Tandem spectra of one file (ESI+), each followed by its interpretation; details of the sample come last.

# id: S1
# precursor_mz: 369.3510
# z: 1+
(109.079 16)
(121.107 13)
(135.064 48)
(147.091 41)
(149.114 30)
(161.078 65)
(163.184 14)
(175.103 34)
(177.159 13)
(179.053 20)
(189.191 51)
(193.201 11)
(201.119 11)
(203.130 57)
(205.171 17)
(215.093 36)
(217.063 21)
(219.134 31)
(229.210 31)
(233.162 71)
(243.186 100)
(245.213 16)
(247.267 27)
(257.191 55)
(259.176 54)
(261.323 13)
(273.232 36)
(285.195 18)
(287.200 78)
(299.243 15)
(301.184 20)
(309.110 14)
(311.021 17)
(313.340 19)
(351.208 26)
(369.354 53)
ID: Ion formula C27H45+; adduct and structure open. A better scan would help confirm this. Much of the strong signal is not assigned to this ion. tR 30.1 min.

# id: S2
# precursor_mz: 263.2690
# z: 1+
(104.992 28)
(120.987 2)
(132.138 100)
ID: Tentative composition C14H35N2O2+. A better scan would help confirm this. Confidence 0.73. tR 30.7 min.
Peaks:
  132.138: C7H18NO+

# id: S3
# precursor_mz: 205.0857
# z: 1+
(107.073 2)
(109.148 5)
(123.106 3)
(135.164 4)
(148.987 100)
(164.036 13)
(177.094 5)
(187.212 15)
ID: Tentative composition C12H13O3+. A better scan would help confirm this. Much of the strong signal is not assigned to this ion. tR 30.8 min.

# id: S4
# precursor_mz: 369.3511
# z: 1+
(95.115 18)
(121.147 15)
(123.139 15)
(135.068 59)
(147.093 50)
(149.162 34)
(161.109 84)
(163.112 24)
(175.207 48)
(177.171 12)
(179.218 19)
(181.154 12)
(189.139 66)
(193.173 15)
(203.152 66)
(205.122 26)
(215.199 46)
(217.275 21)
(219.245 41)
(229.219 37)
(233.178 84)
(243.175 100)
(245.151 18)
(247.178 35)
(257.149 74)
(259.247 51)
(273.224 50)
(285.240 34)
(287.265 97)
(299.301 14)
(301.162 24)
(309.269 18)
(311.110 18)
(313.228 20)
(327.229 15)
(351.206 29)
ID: Ion formula C27H45+; adduct and structure open. A better scan would help confirm this. Much of the strong signal is not assigned to this ion. tR 29.6 min.

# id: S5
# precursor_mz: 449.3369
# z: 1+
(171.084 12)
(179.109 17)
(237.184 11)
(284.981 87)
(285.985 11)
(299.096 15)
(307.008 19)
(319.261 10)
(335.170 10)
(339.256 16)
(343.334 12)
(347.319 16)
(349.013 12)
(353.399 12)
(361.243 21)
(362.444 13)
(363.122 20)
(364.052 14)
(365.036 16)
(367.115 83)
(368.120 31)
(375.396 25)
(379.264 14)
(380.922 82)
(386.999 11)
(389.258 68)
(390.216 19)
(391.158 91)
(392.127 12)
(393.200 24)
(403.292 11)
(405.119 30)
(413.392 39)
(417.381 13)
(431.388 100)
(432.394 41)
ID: Tentative composition C26H45N2O4+. A better scan would help confirm this. Much of the strong signal is not assigned to this ion. tR 31.5 min.

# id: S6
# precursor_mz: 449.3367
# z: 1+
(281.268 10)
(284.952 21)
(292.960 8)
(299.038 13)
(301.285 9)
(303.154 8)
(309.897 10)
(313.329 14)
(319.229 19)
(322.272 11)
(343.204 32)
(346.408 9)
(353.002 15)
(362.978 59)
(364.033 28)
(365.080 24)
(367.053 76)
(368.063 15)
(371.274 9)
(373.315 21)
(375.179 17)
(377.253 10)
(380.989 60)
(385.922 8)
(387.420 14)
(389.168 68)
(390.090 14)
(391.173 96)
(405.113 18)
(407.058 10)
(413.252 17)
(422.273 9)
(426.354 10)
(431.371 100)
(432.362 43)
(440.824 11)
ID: Tentative composition C26H45N2O4+. A better scan would help confirm this. Much of the strong signal is not assigned to this ion. tR 31.2 min.

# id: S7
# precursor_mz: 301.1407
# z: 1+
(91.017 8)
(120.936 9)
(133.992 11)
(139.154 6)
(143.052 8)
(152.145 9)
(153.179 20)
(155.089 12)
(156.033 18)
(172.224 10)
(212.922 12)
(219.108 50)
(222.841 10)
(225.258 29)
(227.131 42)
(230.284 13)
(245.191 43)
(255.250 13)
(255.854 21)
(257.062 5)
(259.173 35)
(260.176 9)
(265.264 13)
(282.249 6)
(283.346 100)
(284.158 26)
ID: Tentative composition C16H22NaO4+. A better scan would help confirm this. tR 30.3 min.

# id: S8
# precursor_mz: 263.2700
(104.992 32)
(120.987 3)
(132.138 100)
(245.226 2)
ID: Tentative composition C14H35N2O2+. A better scan would help confirm this. Confidence 0.67. tR 31.1 min.
Peaks:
  132.138: C7H18NO+

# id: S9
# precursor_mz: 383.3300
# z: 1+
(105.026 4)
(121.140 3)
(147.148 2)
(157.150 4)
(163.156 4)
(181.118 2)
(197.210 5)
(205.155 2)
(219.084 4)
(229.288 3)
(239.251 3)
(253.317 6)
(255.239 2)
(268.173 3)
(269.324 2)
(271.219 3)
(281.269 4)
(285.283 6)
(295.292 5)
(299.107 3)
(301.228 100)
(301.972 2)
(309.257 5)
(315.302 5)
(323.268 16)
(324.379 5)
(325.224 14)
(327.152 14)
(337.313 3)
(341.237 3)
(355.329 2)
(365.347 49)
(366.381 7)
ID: Tentative composition C27H43O+. A better scan would help confirm this. Much of the strong signal is not assigned to this ion. tR 29.8 min.

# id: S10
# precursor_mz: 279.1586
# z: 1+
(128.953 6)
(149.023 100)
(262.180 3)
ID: C16H23O4+; most likely C16H22O4 as [M+H]+. No structure assigned. Class: Benzene and substituted derivatives. Confidence 0.98. tR 29.9 min.
Peaks:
  149.023: C8H5O3+
Possible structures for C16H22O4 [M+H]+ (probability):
  Dibutyl phthalate, CCCCOC(=O)c1ccccc1C(=O)OCCCC, p=0.30
  Diisobutyl phthalate, CC(C)COC(=O)c1ccccc1C(=O)OCC(C)C, p=0.11
  MEHP, CCCCC(CC)COC(=O)c1ccccc1C(=O)O, p=0.07
  Octyl hydrogen phthalate, CCCCCCCCOC(=O)c1ccccc1C(=O)O, p=0.05
  not listed, p=0.47

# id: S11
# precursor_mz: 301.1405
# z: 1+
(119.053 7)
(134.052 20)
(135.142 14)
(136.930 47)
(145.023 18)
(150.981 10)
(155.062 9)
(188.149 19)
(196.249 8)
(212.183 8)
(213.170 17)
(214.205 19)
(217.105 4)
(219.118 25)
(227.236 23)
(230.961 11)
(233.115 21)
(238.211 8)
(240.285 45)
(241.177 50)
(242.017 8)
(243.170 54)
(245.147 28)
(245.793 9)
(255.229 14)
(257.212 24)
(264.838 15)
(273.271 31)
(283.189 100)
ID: Ion formula C16H22NaO4+; adduct and structure open. A better scan would help confirm this. tR 30.8 min.

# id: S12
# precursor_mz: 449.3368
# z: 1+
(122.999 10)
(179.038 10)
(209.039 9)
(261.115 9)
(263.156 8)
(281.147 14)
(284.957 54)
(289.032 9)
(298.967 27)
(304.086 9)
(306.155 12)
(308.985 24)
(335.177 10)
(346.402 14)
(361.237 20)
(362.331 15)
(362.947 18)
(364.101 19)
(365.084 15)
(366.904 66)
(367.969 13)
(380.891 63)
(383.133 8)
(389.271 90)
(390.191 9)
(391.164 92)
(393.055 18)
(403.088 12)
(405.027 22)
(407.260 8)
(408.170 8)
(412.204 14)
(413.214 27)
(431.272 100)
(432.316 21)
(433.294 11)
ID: Tentative composition C26H45N2O4+. A better scan would help confirm this. Much of the strong signal is not assigned to this ion. tR 30.0 min.

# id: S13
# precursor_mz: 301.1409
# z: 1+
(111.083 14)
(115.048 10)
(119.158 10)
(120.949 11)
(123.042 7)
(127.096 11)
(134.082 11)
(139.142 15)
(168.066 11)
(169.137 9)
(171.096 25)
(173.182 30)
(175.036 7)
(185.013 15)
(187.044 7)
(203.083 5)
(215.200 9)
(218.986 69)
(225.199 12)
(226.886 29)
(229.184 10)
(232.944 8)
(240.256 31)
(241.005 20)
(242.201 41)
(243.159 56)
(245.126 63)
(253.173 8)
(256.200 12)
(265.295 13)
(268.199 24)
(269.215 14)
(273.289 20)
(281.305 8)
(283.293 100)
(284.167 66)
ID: Tentative composition C16H22NaO4+. A better scan would help confirm this. Much of the strong signal is not assigned to this ion. tR 31.3 min.

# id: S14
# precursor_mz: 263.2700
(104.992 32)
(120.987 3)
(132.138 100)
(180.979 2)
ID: Tentative composition C14H35N2O2+. A better scan would help confirm this. Confidence 0.66. tR 30.1 min.
Peaks:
  132.138: C7H18NO+

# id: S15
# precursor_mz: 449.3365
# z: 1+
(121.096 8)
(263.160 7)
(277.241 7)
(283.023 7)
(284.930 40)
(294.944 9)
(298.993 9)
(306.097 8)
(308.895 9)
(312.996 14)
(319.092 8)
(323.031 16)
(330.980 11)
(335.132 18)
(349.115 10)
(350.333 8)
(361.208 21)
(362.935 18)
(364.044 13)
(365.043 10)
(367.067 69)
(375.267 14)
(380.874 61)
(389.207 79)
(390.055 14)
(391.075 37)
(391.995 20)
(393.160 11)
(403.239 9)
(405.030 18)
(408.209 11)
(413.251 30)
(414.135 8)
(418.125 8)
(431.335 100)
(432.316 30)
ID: Tentative composition C26H45N2O4+. A better scan would help confirm this. Much of the strong signal is not assigned to this ion. tR 30.5 min.

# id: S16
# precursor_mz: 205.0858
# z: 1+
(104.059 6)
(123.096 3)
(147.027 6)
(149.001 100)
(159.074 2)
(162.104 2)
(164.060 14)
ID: Tentative composition C12H13O3+. A better scan would help confirm this. Much of the strong signal is not assigned to this ion. tR 29.6 min.

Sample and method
Acquired on: LTQ Velos ETD
Study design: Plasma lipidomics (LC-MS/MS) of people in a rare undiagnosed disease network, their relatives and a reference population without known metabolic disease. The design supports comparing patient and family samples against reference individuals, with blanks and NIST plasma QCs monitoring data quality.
Method: LC-MS/MS lipidomics positive mode
Run type: blank
Project: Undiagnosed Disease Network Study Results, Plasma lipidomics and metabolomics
